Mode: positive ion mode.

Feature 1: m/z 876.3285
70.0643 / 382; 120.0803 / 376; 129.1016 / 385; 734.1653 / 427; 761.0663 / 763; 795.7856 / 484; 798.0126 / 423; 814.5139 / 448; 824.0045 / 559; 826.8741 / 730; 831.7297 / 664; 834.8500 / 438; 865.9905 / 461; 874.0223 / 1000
Not annotated. The spectrum may be mixed. RT = 8.4 min Energy setting: 15.

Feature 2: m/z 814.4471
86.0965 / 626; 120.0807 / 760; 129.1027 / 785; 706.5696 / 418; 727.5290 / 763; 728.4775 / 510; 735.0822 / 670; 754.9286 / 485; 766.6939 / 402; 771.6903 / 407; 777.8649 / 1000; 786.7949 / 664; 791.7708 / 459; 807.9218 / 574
Not annotated. The spectrum may be mixed. RT = 8.4 min Energy setting: 15.

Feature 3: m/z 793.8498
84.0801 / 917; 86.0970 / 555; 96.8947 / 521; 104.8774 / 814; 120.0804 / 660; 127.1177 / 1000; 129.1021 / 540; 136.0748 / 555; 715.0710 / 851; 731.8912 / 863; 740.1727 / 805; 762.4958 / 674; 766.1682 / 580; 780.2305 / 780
Not annotated. The spectrum may be mixed. RT = 8.7 min Energy setting: 15.

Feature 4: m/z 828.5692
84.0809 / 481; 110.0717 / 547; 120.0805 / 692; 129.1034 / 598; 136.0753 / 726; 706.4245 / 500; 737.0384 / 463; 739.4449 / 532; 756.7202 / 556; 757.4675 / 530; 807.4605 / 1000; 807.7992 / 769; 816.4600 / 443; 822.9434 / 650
No confident match or formula. The spectrum may be mixed. RT = 8.3 min Energy setting: 15.

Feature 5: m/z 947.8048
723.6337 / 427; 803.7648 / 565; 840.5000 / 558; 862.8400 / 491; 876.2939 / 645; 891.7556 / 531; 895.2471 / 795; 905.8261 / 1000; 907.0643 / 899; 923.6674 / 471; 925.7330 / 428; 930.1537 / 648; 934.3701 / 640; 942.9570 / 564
No confident match or formula. The spectrum may be mixed. RT = 8.7 min Energy setting: 15.

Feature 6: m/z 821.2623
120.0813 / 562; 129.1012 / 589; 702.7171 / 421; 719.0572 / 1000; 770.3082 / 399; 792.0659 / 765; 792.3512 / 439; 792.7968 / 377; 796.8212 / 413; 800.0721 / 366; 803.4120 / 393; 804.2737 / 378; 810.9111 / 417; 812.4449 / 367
Not annotated. The spectrum may be mixed. RT = 8.4 min Energy setting: 15.

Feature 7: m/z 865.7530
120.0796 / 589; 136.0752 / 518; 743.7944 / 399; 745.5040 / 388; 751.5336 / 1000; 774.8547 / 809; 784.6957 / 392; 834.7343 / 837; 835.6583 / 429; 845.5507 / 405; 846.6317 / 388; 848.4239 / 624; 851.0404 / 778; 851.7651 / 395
Unknown. The spectrum may be mixed. RT = 8.4 min Energy setting: 15.

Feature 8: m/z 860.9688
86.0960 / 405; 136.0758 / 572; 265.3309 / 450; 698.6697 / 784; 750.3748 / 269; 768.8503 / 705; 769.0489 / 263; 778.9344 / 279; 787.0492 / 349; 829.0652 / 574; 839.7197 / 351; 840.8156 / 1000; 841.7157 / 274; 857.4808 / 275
Unassigned. The spectrum may be mixed. RT = 8.7 min Energy setting: 15.

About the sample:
Acquired on: Waters SYNAPT G2-S
